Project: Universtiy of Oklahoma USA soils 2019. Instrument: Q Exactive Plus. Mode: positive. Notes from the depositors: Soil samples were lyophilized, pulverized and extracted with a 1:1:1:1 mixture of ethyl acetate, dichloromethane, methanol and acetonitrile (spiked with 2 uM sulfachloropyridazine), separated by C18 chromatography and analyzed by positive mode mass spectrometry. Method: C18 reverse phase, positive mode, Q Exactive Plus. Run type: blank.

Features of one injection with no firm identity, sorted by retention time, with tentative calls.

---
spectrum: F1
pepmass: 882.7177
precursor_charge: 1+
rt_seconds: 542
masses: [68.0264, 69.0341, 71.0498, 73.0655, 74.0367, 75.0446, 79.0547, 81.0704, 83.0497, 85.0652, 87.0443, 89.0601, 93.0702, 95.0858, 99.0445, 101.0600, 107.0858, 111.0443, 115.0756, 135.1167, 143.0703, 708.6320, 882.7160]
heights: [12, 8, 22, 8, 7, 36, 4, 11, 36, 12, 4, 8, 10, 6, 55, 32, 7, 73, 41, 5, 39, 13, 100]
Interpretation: Small ions: 143.0703 C7H11O3+, 135.1167 C10H15+, 115.0756 C6H11O2+, 111.0443 C6H7O2+, 107.0858 C8H11+, 101.0600 C5H9O2+, 99.0445 C5H7O2+, 95.0858 C7H11+, 93.0702 C7H9+, 89.0601 C4H9O2+, 87.0443 C4H7O2+, 85.0652 C5H9O+, 83.0497 C5H7O+, 81.0704 C6H9+, 79.0547 C6H7+, 75.0446 C3H7O2+, 73.0655 C4H9O+, 71.0498 C4H7O+, 69.0341 C4H5O+.

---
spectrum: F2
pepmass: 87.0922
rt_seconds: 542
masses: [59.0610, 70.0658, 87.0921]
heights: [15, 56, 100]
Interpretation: [M+H]+ of C4H10N2; best candidate, uncertain: Piperazine, C1CNCCN1.
Peak formulas, by exact mass: 59.0610 C2H7N2+ (loss of C2H4) | 70.0658 C4H8N+ (loss of NH3) | 87.0921 C4H11N2+ (precursor)
Ranked candidates for C4H10N2 [M+H]+: Piperazine, C1CNCCN1 (0.69) | pyrrolidin-3-amine, NC1CCNC1 (0.04) | not listed (0.27)

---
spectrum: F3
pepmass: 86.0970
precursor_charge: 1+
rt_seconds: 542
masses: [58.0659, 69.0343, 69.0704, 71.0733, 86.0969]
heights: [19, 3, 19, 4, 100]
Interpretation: Ion C5H12N+, likely [M+H]+ of C5H11N; structure open.
Peak formulas, by exact mass: 58.0659 C3H8N+ (loss of C2H4) | 69.0704 C5H9+ (loss of NH3) | 86.0969 C5H12N+ (precursor)
Ranked candidates for C5H11N [M+H]+: 2-ethyl-3-methylaziridine, CCC1NC1C (0.18) | 2-ethyl-2-methylaziridine, CCC1(C)CN1 (0.13) | Piperidine, C1CCNCC1 (0.12) | 3-methylbut-3-en-2-amine, C=C(C)C(C)N (0.09) | 3-methylbut-1-en-1-amine, CC(C)C=CN (0.08) | not listed (0.40)

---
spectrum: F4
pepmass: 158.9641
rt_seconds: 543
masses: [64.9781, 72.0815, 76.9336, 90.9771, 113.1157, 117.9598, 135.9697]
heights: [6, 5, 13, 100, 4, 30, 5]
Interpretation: Reads as inorganic or metal-containing ion.

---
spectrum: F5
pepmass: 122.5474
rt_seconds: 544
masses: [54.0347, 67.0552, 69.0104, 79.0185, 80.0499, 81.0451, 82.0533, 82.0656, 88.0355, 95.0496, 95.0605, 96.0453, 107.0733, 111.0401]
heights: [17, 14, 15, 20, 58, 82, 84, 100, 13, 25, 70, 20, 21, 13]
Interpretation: No annotation.

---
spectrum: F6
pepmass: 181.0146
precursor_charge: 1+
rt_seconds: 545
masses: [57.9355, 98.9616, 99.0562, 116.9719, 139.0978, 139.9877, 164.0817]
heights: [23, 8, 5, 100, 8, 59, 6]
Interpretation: Reads as inorganic or metal-containing ion.

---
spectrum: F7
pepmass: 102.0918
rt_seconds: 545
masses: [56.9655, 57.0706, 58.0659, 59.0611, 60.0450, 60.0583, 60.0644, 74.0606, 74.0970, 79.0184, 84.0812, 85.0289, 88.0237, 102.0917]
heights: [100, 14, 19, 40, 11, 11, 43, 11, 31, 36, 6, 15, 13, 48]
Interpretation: Ion formula C5H12NO+; adduct and structure open. This scan alone may not settle the call.

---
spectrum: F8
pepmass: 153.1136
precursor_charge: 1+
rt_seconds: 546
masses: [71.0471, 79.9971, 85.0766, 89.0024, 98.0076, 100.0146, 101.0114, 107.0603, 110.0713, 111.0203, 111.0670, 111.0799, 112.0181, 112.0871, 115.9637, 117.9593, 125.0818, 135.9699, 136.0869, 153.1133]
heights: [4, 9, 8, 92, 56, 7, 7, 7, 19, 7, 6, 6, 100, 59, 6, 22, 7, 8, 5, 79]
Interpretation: Best ion formula, uncertain: C7H13N4+.

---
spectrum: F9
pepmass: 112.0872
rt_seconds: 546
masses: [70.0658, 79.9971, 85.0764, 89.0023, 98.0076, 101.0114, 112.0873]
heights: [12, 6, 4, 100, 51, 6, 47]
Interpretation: Ion C5H10N3+, likely [M+H]+ of C5H9N3; structure open. Much of the strong signal is not assigned to this ion.

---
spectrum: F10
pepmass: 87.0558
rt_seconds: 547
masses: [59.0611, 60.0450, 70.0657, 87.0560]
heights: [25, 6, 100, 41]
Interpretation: Best ion formula, uncertain: C3H7N2O+. This spectrum alone may not be enough to confirm it.

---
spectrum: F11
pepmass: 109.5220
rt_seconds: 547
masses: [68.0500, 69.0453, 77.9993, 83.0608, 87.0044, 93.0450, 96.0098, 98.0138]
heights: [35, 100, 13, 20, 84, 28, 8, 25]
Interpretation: Not annotated.

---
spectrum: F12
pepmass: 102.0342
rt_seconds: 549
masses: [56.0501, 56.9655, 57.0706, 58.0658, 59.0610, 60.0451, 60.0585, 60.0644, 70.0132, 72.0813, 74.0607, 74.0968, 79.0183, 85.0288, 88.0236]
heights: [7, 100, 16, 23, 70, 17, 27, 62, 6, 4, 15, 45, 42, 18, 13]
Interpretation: Not annotated.

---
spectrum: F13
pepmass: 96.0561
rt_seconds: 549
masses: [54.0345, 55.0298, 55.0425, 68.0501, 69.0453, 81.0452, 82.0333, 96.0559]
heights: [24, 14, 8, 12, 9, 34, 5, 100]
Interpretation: Best ion formula, uncertain: C4H6N3+.
Peak formulas, by exact mass: 54.0345 C3H4N+ (loss of CH2N2) | 55.0298 C2H3N2+ (loss of C2H3N) | 69.0453 C3H5N2+ (loss of HCN) | 96.0559 C4H6N3+ (precursor)
Ranked candidates for C4H5N3 [M+H]+: 2-aminopyrimidine, Nc1ncccn1 (0.14) | not listed (0.86)

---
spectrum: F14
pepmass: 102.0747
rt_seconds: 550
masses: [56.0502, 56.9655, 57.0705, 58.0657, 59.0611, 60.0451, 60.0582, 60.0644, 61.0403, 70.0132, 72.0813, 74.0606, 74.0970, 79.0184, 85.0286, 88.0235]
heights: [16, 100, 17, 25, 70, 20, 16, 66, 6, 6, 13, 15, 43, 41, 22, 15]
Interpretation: Mass differences fit C2H2O to 60.0644.

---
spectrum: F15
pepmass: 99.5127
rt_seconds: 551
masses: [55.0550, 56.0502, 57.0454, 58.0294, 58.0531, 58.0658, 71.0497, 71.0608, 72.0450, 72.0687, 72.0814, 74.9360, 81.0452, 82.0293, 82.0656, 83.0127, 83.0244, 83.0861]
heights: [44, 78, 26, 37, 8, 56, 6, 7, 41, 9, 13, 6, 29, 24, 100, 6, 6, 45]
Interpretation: Unknown.

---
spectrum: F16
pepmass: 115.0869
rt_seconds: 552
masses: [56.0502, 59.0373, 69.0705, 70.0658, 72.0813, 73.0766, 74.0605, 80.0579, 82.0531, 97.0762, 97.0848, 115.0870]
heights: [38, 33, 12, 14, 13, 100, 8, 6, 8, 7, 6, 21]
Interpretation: Ranked ion formulas (unconfirmed): C5H11N2O+, score 0.89. If right, neutral C5H10N2O, [M+H]+. Assuming C5H11N2O+: fragments: 97.0762 C5H9N2+, 74.0605 C3H8NO+, 73.0766 C3H9N2+, 72.0813 C4H10N+, 70.0658 C4H8N+, 56.0502 C3H6N+. Mass differences fit C2H2O to 73.0766, HNCO to 72.0813, CH3NO to 70.0658.

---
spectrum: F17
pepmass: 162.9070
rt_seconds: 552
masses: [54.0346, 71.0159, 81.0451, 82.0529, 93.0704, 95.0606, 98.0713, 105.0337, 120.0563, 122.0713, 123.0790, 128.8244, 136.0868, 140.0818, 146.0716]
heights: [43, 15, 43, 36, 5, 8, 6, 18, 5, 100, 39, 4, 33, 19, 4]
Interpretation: Unassigned.

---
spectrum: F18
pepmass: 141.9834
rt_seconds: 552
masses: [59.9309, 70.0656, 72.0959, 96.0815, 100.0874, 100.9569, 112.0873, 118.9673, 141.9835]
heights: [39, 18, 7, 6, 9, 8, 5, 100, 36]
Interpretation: Not annotated.

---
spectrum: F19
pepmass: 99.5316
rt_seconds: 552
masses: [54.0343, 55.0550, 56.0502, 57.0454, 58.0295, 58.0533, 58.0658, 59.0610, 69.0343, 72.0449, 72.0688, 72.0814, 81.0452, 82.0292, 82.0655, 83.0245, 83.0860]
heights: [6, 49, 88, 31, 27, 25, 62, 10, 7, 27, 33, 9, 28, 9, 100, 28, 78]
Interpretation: Unknown.
